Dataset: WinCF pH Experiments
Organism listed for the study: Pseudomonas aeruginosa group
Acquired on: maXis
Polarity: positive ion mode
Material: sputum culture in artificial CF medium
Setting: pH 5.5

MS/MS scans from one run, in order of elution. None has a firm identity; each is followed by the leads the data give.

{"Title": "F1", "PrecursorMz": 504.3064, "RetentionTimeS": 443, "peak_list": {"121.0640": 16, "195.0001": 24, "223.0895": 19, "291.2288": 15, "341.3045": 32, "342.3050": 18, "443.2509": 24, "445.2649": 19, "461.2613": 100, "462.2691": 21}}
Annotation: Ion C23H48NNaO7P+, likely [M+Na]+ of C23H48NO7P; structure open. Likely class: Glycerophospholipids. (p = 0.95)

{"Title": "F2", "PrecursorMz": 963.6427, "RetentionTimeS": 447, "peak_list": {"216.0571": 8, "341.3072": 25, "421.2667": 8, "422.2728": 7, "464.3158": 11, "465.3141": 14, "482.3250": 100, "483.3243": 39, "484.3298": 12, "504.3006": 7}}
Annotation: Ion formula probably C46H97N2O14P2+. A better scan would help confirm this. (p = 0.78)

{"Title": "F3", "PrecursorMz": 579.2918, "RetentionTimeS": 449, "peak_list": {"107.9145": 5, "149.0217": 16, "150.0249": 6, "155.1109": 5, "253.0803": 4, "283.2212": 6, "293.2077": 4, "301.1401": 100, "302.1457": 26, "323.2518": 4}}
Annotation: Ion formula probably C32H44NaO8+. (p = 0.54)

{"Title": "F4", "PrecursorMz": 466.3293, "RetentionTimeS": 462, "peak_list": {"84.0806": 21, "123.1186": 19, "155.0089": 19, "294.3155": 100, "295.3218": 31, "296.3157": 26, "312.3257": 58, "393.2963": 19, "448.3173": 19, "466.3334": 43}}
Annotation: Precursor loses H2O to 448.3173. Tentatively the lipid LPE O-18:1 (C23H48NO6P, [M+H]+).

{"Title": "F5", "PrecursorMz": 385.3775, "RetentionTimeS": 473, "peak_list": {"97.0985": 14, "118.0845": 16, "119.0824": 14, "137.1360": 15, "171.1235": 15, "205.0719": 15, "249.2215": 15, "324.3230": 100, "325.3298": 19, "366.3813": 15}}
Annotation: No formula scored well. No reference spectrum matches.

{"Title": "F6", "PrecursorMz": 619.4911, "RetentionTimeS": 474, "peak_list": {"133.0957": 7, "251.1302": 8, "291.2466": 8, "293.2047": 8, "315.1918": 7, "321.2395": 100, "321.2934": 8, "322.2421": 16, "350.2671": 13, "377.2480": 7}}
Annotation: Ion formula probably C38H67O6+. A better scan would help confirm this.

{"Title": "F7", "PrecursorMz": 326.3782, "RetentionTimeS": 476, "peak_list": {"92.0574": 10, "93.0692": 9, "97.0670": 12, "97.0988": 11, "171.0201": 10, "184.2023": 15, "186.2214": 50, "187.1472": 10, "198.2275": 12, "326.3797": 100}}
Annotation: [M]+ of C22H48N; a weak lead is Didecyl-dimethylammonium, CCCCCCCCCC[N+](C)(C)CCCCCCCCCC or something close to it.

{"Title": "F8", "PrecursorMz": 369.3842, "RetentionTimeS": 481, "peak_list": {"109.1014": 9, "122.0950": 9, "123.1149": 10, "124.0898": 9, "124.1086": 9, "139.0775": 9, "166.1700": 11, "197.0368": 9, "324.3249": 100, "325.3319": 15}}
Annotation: Precursor loses C2H7N to 324.3249. Ion formula probably C23H49N2O+. A better scan would help confirm this. (p = 0.90).
Ranked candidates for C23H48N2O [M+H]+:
Stearamidopropyl dimethylamine, CCCCCCCCCCCCCCCCCC(=O)NCCCN(C)C, p=25%
N-[3-(dimethylamino)propyl]-16-methylheptadecanamide, CC(C)CCCCCCCCCCCCCCC(=O)NCCCN(C)C, p=9%
N-[1-(dimethylamino)propan-2-yl]octadecanamide, CCCCCCCCCCCCCCCCCC(=O)NC(C)CN(C)C, p=6%
none of these, p=60%

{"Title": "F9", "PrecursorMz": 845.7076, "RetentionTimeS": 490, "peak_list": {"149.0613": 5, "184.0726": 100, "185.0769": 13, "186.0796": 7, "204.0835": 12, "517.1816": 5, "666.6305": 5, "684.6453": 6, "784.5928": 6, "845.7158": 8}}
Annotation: Tentatively the lipid PC O-40:2 (C48H94NO7P, [M+NH4]+). (p = 0.57)

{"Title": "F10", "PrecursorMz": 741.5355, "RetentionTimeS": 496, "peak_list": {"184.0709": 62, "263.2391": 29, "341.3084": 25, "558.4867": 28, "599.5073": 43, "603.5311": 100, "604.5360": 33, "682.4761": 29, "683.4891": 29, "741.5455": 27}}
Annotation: No formula scored well. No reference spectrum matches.

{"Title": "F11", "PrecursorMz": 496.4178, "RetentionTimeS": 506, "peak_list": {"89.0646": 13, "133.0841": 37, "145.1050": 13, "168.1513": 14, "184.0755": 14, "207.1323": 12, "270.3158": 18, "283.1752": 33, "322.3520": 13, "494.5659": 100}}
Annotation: Ion formula probably C26H58NO7+. A better scan would help confirm this. Some main peaks are unassigned, so the spectrum may be mixed.

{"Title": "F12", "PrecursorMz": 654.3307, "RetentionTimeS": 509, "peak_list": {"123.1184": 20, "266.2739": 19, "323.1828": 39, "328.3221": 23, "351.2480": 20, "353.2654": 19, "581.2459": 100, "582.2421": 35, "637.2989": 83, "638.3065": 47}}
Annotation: Ion formula probably C33H54NO8P2+. This spectrum alone may not be enough to confirm it. (p = 0.58)

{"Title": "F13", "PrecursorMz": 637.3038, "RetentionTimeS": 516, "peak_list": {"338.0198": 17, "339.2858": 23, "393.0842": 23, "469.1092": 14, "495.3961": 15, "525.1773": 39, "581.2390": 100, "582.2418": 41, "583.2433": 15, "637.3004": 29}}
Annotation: Precursor loses C4H8 to 581.2390. Ion formula probably C23H46N6NaO13+. (p = 0.66)

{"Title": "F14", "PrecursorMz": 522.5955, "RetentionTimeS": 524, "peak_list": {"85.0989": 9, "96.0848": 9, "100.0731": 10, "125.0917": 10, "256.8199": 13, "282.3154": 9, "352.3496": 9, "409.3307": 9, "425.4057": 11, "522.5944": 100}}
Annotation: Ion formula probably C36H76N+. A better scan would help confirm this.

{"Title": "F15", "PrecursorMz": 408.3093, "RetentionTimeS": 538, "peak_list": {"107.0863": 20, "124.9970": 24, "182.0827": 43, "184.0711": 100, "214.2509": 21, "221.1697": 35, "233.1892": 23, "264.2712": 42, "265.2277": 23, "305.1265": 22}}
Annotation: By mass alone: 107.0863 C8H11+. No formula scored well. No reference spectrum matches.
